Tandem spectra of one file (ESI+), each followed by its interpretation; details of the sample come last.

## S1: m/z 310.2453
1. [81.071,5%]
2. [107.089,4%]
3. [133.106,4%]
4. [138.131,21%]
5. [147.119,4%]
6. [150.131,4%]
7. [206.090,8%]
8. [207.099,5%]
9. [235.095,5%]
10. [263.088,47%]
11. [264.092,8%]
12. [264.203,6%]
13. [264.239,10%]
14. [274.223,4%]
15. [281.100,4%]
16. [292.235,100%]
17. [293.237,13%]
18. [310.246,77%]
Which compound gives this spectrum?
Neutral losses: H2O to 292.235, CH2O2 to 264.239. tR 4.0 min.

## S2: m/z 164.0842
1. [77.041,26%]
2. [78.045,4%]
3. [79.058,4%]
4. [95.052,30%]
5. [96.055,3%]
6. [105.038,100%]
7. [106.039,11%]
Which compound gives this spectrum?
Formula candidates: C5H14N3OS+ 0.08. tR 4.6 min.

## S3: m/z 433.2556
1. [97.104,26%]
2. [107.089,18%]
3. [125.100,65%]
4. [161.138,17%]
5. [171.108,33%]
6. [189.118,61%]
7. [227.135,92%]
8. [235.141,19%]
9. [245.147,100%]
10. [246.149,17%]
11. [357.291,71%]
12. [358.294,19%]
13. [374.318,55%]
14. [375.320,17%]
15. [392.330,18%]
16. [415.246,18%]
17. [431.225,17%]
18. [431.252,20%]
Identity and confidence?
Neutral losses: H2O to 415.246. tR 4.8 min.

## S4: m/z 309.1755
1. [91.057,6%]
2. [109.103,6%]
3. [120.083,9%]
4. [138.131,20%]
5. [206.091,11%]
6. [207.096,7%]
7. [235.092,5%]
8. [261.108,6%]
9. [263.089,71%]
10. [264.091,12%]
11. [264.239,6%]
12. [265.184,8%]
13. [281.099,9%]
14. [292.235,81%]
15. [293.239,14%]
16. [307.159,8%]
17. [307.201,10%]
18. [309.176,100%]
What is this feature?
Low-mass fragments fit 109.103 C8H13+. tR 4.0 min.

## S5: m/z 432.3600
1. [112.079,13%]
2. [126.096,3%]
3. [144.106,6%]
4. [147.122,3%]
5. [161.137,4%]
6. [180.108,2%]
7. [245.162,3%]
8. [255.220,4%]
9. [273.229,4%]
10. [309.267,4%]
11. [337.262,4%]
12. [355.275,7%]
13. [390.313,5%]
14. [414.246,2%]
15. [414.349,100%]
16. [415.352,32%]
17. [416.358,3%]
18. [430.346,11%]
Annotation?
Neutral losses: H2O to 414.349. Formula candidates: C26H46N3O2+ 0.84. The first would be C26H45N3O2 as [M+H]+. Assuming C26H46N3O2+: fragment formulas: 414.349 C26H44N3O+, 390.313 C23H40N3O2+, 355.275 C23H35N2O+. tR 4.4 min.

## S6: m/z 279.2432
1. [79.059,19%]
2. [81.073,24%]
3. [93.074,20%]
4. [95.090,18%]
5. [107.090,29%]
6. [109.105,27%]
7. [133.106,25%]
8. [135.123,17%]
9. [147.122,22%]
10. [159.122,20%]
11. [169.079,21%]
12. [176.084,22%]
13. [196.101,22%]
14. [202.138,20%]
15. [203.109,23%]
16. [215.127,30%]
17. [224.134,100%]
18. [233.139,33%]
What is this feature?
No confident match or formula. tR 5.4 min.

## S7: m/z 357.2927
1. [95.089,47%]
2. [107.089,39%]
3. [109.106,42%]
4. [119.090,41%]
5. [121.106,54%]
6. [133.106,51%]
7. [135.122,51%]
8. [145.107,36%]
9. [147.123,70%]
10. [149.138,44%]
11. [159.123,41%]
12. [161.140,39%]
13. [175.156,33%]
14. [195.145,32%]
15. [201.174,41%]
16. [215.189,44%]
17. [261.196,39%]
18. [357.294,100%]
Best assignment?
Low-mass fragments fit 161.140 C6H17N4O+, 149.138 C5H17N4O+. tR 5.5 min.

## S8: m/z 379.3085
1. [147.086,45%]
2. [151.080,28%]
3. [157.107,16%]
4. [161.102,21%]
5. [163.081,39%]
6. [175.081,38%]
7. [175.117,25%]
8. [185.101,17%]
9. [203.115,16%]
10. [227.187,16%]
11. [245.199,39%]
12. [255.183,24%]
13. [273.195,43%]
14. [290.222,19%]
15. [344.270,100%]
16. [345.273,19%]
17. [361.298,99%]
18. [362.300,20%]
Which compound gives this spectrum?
Neutral losses: H2O to 361.298, H2O + NH3 to 344.270. tR 4.8 min.

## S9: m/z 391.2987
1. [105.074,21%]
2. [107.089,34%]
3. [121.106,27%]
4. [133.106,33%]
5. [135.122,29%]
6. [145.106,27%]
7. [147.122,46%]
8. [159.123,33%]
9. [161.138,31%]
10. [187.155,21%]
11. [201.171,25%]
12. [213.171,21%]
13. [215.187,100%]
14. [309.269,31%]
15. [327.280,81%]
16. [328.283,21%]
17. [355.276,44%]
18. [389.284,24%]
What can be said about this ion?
Neutral losses: 2 H2O to 355.276, CH2O2 + H2O to 327.280. tR 5.3 min.

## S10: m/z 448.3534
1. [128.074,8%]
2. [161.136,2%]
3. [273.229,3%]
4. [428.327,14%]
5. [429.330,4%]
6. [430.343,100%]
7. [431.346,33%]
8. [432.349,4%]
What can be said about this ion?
Tentative composition C26H46N3O3+. A better scan would help confirm this. tR 4.0 min.
Assigned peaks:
  430.343 = C26H44N3O2+

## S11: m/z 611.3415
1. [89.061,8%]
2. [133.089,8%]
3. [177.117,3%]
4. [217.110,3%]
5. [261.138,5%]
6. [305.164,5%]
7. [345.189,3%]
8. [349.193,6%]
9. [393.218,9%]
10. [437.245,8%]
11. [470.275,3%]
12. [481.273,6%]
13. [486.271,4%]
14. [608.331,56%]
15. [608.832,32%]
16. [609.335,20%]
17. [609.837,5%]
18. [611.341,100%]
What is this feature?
Tentative composition C33H47N4O7+. A better scan would help confirm this. Much of the strong signal is not assigned to this ion. tR 3.8 min.

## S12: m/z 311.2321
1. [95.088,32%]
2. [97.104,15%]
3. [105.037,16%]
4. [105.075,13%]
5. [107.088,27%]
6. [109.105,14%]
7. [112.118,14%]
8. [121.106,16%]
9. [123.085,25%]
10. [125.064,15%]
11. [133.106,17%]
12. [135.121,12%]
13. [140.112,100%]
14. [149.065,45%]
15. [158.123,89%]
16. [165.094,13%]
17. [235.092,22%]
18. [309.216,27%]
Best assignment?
Not annotated. tR 4.9 min.

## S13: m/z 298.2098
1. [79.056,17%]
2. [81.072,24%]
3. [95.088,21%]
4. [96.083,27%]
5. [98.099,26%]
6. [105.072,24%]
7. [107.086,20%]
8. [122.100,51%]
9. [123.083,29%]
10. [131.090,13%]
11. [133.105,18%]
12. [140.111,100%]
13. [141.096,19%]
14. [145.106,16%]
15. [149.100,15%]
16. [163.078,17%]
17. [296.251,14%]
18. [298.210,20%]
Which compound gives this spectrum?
Low-mass fragments fit 79.056 C6H7+. tR 4.3 min.

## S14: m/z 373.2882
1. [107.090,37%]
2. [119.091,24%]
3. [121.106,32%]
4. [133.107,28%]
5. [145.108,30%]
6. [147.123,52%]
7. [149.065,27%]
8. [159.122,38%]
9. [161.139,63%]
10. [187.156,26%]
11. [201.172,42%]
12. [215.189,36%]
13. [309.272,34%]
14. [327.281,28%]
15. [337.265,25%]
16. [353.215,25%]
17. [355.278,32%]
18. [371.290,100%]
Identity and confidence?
Neutral losses: H2O to 355.278, 2 H2O to 337.265, CH2O2 to 327.281, CH2O2 + H2O to 309.272. Low-mass fragments fit 161.139 C6H17N4O+. tR 5.4 min.

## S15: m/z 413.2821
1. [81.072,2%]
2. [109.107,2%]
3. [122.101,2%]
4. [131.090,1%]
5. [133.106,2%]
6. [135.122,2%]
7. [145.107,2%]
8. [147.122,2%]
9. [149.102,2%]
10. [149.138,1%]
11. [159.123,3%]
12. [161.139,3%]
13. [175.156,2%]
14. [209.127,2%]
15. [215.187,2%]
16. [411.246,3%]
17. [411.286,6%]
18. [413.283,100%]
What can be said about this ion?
Low-mass fragments fit 149.138 C5H17N4O+, 81.072 C6H9+. tR 5.4 min.

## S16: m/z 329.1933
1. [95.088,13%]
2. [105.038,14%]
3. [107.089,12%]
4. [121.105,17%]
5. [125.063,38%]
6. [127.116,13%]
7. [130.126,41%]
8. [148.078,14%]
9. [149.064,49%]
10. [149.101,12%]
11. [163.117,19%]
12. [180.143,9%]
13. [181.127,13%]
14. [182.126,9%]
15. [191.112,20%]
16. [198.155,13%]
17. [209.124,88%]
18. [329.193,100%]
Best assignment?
Unknown. tR 4.3 min.

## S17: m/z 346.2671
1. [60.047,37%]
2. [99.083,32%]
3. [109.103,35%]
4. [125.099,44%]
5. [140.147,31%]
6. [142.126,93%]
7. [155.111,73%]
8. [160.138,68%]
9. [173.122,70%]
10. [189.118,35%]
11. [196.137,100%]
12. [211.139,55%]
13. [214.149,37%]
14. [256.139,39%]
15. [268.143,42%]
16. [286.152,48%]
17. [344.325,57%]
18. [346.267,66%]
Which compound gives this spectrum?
Low-mass fragments fit 109.103 C8H13+. tR 4.0 min.

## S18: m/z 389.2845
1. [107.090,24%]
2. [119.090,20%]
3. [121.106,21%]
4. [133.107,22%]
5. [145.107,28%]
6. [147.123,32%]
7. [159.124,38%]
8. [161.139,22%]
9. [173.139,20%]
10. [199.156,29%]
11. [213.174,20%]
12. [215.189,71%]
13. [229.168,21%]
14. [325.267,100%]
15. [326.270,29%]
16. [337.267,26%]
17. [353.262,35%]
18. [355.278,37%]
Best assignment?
Neutral losses: 2 H2O to 353.262, CH2O2 + H2O to 325.267. Low-mass fragments fit 161.139 C6H17N4O+. tR 5.6 min.

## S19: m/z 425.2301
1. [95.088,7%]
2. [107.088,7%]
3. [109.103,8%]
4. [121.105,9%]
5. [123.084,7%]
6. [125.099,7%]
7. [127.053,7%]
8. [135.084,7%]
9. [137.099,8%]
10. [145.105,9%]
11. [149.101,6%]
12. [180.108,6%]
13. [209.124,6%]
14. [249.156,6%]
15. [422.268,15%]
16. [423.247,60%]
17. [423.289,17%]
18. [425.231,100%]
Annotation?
Composition C24H34NaO5+; not identified further. Another ion of the same compound would help confirm this. tR 4.7 min.

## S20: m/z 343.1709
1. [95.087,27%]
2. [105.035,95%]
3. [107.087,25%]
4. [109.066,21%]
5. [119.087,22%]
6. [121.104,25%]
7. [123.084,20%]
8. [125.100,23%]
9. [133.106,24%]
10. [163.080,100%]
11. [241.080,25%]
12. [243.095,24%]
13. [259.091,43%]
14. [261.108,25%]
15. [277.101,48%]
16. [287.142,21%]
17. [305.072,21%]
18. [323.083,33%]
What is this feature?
Low-mass fragments fit 107.087 C8H11+, 95.087 C7H11+. tR 4.0 min.

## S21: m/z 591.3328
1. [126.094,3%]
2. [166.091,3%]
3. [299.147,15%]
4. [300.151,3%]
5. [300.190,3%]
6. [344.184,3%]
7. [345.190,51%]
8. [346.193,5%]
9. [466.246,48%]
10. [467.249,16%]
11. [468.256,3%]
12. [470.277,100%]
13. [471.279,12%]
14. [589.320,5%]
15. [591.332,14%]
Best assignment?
Tentative composition C28H48N4NaO8+. Another ion of the same compound would help confirm this. tR 4.1 min.

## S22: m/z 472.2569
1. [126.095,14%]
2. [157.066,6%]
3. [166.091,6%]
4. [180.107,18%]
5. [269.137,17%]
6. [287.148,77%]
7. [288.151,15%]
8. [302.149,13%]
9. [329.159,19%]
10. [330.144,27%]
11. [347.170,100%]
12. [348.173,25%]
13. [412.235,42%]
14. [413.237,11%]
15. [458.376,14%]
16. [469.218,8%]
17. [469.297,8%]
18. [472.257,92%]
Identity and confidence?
Neutral losses: C2H4O2 to 412.235. tR 4.3 min.

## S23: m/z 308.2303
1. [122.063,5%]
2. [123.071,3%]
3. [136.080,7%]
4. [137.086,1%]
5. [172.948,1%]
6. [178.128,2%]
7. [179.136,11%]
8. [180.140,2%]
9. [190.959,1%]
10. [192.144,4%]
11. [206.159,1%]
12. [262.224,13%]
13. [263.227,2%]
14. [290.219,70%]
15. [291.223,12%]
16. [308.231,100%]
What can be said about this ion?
Neutral losses: H2O to 290.219, CH2O2 to 262.224. tR 4.2 min.

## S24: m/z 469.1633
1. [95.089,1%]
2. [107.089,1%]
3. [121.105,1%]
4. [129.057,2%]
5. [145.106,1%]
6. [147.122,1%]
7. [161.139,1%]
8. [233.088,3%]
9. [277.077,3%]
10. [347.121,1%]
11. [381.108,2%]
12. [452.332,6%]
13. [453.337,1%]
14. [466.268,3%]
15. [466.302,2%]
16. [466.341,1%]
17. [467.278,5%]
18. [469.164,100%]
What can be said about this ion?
Low-mass fragments fit 161.139 C6H17N4O+. tR 5.1 min.

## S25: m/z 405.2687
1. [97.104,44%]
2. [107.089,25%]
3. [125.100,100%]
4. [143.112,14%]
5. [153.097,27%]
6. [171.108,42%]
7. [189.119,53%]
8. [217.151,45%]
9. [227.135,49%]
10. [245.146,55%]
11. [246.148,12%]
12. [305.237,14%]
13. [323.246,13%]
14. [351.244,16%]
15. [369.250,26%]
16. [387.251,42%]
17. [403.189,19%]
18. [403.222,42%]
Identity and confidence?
Neutral losses: 2 H2O to 369.250. tR 4.6 min.

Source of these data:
Organism: Homo sapiens
MS platform: impact
Sample metadata: material: Stool; method: C18 RP-UHPLC, positive mode, Bruker Maxis Impact
Study: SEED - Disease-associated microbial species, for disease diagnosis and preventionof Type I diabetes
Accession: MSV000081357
